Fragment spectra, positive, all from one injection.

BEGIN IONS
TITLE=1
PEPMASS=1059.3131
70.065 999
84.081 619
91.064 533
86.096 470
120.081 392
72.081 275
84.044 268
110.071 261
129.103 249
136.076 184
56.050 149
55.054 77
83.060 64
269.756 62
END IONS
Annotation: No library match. Formula: undetermined. Small ions: 120.081 C8H10N+, 86.096 C5H12N+, 84.081 C5H10N+, 72.081 C4H10N+, 70.065 C4H8N+. Often a marker: 120.081 (phenylalanine immonium), 86.096 (leucine or isoleucine immonium), 84.081 (lysine or pipecolate immonium); isomers are possible. It comes off at 4.8 min.

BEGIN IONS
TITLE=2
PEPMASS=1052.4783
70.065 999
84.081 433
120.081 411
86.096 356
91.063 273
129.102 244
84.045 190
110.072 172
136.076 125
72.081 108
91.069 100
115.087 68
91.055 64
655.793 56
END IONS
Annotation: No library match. Formula: undetermined. Small ions: 129.102 C6H13N2O+, 120.081 C8H10N+, 86.096 C5H12N+, 84.081 C5H10N+, 70.065 C4H8N+. Often a marker: 120.081 (phenylalanine immonium), 86.096 (leucine or isoleucine immonium), 84.081 (lysine or pipecolate immonium); isomers are possible. It comes off at 4.8 min.

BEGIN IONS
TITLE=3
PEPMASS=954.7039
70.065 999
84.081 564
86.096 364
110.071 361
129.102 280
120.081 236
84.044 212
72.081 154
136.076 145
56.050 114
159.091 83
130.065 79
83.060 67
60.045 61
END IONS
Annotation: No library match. Formula: undetermined. Small ions: 129.102 C6H13N2O+, 110.071 C5H8N3+, 86.096 C5H12N+, 84.081 C5H10N+, 70.065 C4H8N+. Often a marker: 110.071 (histidine immonium), 86.096 (leucine or isoleucine immonium), 84.081 (lysine or pipecolate immonium); isomers are possible. It comes off at 4.8 min.

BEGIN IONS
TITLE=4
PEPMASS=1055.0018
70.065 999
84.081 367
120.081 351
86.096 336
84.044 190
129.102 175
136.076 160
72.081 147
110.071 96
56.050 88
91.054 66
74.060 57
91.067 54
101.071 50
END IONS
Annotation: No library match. Formula: undetermined. Small ions: 120.081 C8H10N+, 86.096 C5H12N+, 84.081 C5H10N+, 84.044 C4H6NO+, 70.065 C4H8N+. Often a marker: 120.081 (phenylalanine immonium), 86.096 (leucine or isoleucine immonium), 84.081 (lysine or pipecolate immonium); isomers are possible. It comes off at 4.8 min.

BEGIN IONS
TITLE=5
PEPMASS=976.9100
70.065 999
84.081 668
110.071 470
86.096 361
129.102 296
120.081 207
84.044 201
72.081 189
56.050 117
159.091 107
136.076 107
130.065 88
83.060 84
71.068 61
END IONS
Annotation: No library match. Formula: undetermined. Small ions: 129.102 C6H13N2O+, 110.071 C5H8N3+, 86.096 C5H12N+, 84.081 C5H10N+, 70.065 C4H8N+. Often a marker: 110.071 (histidine immonium), 86.096 (leucine or isoleucine immonium), 84.081 (lysine or pipecolate immonium); isomers are possible. It comes off at 4.9 min.

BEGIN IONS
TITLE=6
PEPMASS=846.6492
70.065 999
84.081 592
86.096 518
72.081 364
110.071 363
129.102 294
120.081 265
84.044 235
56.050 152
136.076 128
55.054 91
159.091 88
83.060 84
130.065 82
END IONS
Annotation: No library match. Formula: undetermined. Small ions: 110.071 C5H8N3+, 86.096 C5H12N+, 84.081 C5H10N+, 72.081 C4H10N+, 70.065 C4H8N+. Often a marker: 110.071 (histidine immonium), 86.096 (leucine or isoleucine immonium), 84.081 (lysine or pipecolate immonium); isomers are possible. It comes off at 4.9 min.

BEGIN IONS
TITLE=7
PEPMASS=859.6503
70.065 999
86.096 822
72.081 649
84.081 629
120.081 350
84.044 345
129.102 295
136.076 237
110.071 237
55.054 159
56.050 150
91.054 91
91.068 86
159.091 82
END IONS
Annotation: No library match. Formula: undetermined. Small ions: 120.081 C8H10N+, 86.096 C5H12N+, 84.081 C5H10N+, 72.081 C4H10N+, 70.065 C4H8N+. Often a marker: 120.081 (phenylalanine immonium), 86.096 (leucine or isoleucine immonium), 84.081 (lysine or pipecolate immonium); isomers are possible. It comes off at 4.9 min.

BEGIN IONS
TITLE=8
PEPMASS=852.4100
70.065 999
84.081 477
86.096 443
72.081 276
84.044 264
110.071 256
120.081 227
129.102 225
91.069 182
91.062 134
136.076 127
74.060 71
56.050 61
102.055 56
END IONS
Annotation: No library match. Formula: undetermined. Small ions: 86.096 C5H12N+, 84.081 C5H10N+, 84.044 C4H6NO+, 72.081 C4H10N+, 70.065 C4H8N+. Often a marker: 86.096 (leucine or isoleucine immonium), 84.081 (lysine or pipecolate immonium), 84.044 (glutamate or glutamine fragment); isomers are possible. It comes off at 4.9 min.

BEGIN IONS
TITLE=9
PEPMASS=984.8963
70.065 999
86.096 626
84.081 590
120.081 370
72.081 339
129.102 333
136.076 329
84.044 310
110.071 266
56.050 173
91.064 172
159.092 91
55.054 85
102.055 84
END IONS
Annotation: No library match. Formula: undetermined. Small ions: 120.081 C8H10N+, 86.096 C5H12N+, 84.081 C5H10N+, 72.081 C4H10N+, 70.065 C4H8N+. Often a marker: 120.081 (phenylalanine immonium), 86.096 (leucine or isoleucine immonium), 84.081 (lysine or pipecolate immonium); isomers are possible. It comes off at 5.0 min.

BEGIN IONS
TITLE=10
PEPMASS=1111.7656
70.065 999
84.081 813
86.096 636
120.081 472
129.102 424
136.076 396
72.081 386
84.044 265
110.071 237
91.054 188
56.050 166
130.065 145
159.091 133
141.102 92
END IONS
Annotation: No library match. Formula: undetermined. Small ions: 129.102 C6H13N2O+, 120.081 C8H10N+, 86.096 C5H12N+, 84.081 C5H10N+, 70.065 C4H8N+. Often a marker: 120.081 (phenylalanine immonium), 86.096 (leucine or isoleucine immonium), 84.081 (lysine or pipecolate immonium); isomers are possible. It comes off at 5.0 min.

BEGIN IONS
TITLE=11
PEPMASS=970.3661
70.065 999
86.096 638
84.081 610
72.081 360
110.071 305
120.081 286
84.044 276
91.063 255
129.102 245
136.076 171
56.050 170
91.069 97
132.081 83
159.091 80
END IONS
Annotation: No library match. Formula: undetermined. Small ions: 110.071 C5H8N3+, 86.096 C5H12N+, 84.081 C5H10N+, 72.081 C4H10N+, 70.065 C4H8N+. Often a marker: 110.071 (histidine immonium), 86.096 (leucine or isoleucine immonium), 84.081 (lysine or pipecolate immonium); isomers are possible. It comes off at 5.1 min.

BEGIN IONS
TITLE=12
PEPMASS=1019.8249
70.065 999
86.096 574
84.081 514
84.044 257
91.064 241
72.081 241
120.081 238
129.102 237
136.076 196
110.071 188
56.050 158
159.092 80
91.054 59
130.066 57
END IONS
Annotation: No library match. Formula: undetermined. Small ions: 86.096 C5H12N+, 84.081 C5H10N+, 84.044 C4H6NO+, 72.081 C4H10N+, 70.065 C4H8N+. Often a marker: 86.096 (leucine or isoleucine immonium), 84.081 (lysine or pipecolate immonium), 84.044 (glutamate or glutamine fragment); isomers are possible. It comes off at 5.1 min.

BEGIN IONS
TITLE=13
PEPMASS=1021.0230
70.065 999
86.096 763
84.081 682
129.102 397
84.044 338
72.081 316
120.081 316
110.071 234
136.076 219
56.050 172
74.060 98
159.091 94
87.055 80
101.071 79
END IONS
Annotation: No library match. Formula: undetermined. Small ions: 129.102 C6H13N2O+, 86.096 C5H12N+, 84.081 C5H10N+, 84.044 C4H6NO+, 70.065 C4H8N+. Often a marker: 86.096 (leucine or isoleucine immonium), 84.081 (lysine or pipecolate immonium), 84.044 (glutamate or glutamine fragment); isomers are possible. It comes off at 5.1 min.

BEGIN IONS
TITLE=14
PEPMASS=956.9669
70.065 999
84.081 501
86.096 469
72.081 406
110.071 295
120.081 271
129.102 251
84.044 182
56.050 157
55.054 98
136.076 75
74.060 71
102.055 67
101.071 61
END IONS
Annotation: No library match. Formula: undetermined. Small ions: 110.071 C5H8N3+, 86.096 C5H12N+, 84.081 C5H10N+, 72.081 C4H10N+, 70.065 C4H8N+. Often a marker: 110.071 (histidine immonium), 86.096 (leucine or isoleucine immonium), 84.081 (lysine or pipecolate immonium); isomers are possible. It comes off at 5.1 min.

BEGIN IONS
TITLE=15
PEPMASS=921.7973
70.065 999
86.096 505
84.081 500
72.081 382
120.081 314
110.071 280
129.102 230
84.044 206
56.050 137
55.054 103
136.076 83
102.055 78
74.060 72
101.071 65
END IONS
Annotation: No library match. Formula: undetermined. Small ions: 120.081 C8H10N+, 86.096 C5H12N+, 84.081 C5H10N+, 72.081 C4H10N+, 70.065 C4H8N+. Often a marker: 120.081 (phenylalanine immonium), 86.096 (leucine or isoleucine immonium), 84.081 (lysine or pipecolate immonium); isomers are possible. It comes off at 5.2 min.

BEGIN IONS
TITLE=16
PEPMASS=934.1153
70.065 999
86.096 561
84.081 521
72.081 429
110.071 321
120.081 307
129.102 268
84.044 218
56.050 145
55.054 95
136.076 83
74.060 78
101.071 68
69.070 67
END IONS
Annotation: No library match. Formula: undetermined. Small ions: 110.071 C5H8N3+, 86.096 C5H12N+, 84.081 C5H10N+, 72.081 C4H10N+, 70.065 C4H8N+. Often a marker: 110.071 (histidine immonium), 86.096 (leucine or isoleucine immonium), 84.081 (lysine or pipecolate immonium); isomers are possible. It comes off at 5.2 min.

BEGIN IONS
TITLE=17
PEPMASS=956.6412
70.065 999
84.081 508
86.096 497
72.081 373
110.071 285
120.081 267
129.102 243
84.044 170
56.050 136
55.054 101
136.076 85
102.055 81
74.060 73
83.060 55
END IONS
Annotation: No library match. Formula: undetermined. Small ions: 110.071 C5H8N3+, 86.096 C5H12N+, 84.081 C5H10N+, 72.081 C4H10N+, 70.065 C4H8N+. Often a marker: 110.071 (histidine immonium), 86.096 (leucine or isoleucine immonium), 84.081 (lysine or pipecolate immonium); isomers are possible. It comes off at 5.2 min.

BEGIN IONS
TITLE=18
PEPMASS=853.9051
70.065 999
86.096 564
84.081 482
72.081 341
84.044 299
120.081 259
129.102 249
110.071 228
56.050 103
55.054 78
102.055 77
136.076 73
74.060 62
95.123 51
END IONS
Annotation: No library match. Formula: undetermined. Small ions: 86.096 C5H12N+, 84.081 C5H10N+, 84.044 C4H6NO+, 72.081 C4H10N+, 70.065 C4H8N+. Often a marker: 86.096 (leucine or isoleucine immonium), 84.081 (lysine or pipecolate immonium), 84.044 (glutamate or glutamine fragment); isomers are possible. It comes off at 5.2 min.

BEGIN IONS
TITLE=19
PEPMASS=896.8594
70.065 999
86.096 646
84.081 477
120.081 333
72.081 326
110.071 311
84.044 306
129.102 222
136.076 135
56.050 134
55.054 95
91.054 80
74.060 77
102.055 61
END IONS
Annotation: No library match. Formula: undetermined. Small ions: 120.081 C8H10N+, 86.096 C5H12N+, 84.081 C5H10N+, 72.081 C4H10N+, 70.065 C4H8N+. Often a marker: 120.081 (phenylalanine immonium), 86.096 (leucine or isoleucine immonium), 84.081 (lysine or pipecolate immonium); isomers are possible. It comes off at 5.2 min.

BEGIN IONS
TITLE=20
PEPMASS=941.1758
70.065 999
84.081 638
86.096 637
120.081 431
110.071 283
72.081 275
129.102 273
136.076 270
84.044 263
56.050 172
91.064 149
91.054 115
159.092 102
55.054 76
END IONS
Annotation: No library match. Formula: undetermined. Small ions: 120.081 C8H10N+, 110.071 C5H8N3+, 86.096 C5H12N+, 84.081 C5H10N+, 70.065 C4H8N+. Often a marker: 120.081 (phenylalanine immonium), 110.071 (histidine immonium), 86.096 (leucine or isoleucine immonium); isomers are possible. It comes off at 5.2 min.

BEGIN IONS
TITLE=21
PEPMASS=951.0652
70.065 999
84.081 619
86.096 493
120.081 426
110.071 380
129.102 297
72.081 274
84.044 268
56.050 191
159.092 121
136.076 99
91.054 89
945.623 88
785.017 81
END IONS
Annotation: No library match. Formula: undetermined. Small ions: 120.081 C8H10N+, 110.071 C5H8N3+, 86.096 C5H12N+, 84.081 C5H10N+, 70.065 C4H8N+. Often a marker: 120.081 (phenylalanine immonium), 110.071 (histidine immonium), 86.096 (leucine or isoleucine immonium); isomers are possible. It comes off at 5.3 min.

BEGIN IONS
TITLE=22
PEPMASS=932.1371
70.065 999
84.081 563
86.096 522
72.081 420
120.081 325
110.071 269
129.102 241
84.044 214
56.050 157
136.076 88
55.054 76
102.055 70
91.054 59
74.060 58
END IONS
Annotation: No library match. Formula: undetermined. Small ions: 120.081 C8H10N+, 86.096 C5H12N+, 84.081 C5H10N+, 72.081 C4H10N+, 70.065 C4H8N+. Often a marker: 120.081 (phenylalanine immonium), 86.096 (leucine or isoleucine immonium), 84.081 (lysine or pipecolate immonium); isomers are possible. It comes off at 5.3 min.

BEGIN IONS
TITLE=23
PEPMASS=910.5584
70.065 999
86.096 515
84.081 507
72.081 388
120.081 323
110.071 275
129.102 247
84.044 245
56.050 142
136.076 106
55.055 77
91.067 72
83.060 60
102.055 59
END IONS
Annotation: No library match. Formula: undetermined. Small ions: 120.081 C8H10N+, 86.096 C5H12N+, 84.081 C5H10N+, 72.081 C4H10N+, 70.065 C4H8N+. Often a marker: 120.081 (phenylalanine immonium), 86.096 (leucine or isoleucine immonium), 84.081 (lysine or pipecolate immonium); isomers are possible. It comes off at 5.3 min.

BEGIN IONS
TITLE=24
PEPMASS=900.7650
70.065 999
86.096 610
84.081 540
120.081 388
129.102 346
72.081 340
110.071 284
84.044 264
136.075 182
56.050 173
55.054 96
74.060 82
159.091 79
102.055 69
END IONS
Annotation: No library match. Formula: undetermined. Small ions: 129.102 C6H13N2O+, 120.081 C8H10N+, 86.096 C5H12N+, 84.081 C5H10N+, 70.065 C4H8N+. Often a marker: 120.081 (phenylalanine immonium), 86.096 (leucine or isoleucine immonium), 84.081 (lysine or pipecolate immonium); isomers are possible. It comes off at 5.3 min.

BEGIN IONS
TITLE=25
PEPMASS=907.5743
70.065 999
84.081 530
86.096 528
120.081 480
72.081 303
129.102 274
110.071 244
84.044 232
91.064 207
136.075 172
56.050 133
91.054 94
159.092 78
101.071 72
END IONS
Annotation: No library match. Formula: undetermined. Small ions: 120.081 C8H10N+, 86.096 C5H12N+, 84.081 C5H10N+, 72.081 C4H10N+, 70.065 C4H8N+. Often a marker: 120.081 (phenylalanine immonium), 86.096 (leucine or isoleucine immonium), 84.081 (lysine or pipecolate immonium); isomers are possible. It comes off at 5.3 min.

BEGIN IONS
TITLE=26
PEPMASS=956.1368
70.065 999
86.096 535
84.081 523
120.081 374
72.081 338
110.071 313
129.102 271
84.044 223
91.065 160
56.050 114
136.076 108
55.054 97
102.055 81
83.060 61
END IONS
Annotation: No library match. Formula: undetermined. Small ions: 120.081 C8H10N+, 86.096 C5H12N+, 84.081 C5H10N+, 72.081 C4H10N+, 70.065 C4H8N+. Often a marker: 120.081 (phenylalanine immonium), 86.096 (leucine or isoleucine immonium), 84.081 (lysine or pipecolate immonium); isomers are possible. It comes off at 5.3 min.

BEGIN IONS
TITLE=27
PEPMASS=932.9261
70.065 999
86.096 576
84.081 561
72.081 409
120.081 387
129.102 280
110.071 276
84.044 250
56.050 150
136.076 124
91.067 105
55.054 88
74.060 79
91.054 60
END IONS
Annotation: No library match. Formula: undetermined. Small ions: 120.081 C8H10N+, 86.096 C5H12N+, 84.081 C5H10N+, 72.081 C4H10N+, 70.065 C4H8N+. Often a marker: 120.081 (phenylalanine immonium), 86.096 (leucine or isoleucine immonium), 84.081 (lysine or pipecolate immonium); isomers are possible. It comes off at 5.3 min.

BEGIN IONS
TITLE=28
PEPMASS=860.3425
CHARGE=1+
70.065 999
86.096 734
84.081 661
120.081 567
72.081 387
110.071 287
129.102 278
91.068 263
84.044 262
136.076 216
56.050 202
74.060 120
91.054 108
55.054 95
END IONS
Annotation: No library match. Formula: undetermined. Small ions: 120.081 C8H10N+, 86.096 C5H12N+, 84.081 C5H10N+, 72.081 C4H10N+, 70.065 C4H8N+. Often a marker: 120.081 (phenylalanine immonium), 86.096 (leucine or isoleucine immonium), 84.081 (lysine or pipecolate immonium); isomers are possible. It comes off at 5.3 min.

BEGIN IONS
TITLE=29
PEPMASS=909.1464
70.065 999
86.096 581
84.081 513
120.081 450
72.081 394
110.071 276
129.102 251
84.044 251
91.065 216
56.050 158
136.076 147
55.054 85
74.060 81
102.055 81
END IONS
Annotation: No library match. Formula: undetermined. Small ions: 120.081 C8H10N+, 86.096 C5H12N+, 84.081 C5H10N+, 72.081 C4H10N+, 70.065 C4H8N+. Often a marker: 120.081 (phenylalanine immonium), 86.096 (leucine or isoleucine immonium), 84.081 (lysine or pipecolate immonium); isomers are possible. It comes off at 5.3 min.

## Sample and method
Sample origin: Mus musculus
Acquired on: Q Exactive
Sample: material: liver; genotype: wild type; extract: 70% methanol
Project: BAAT knockout mouse metabolome
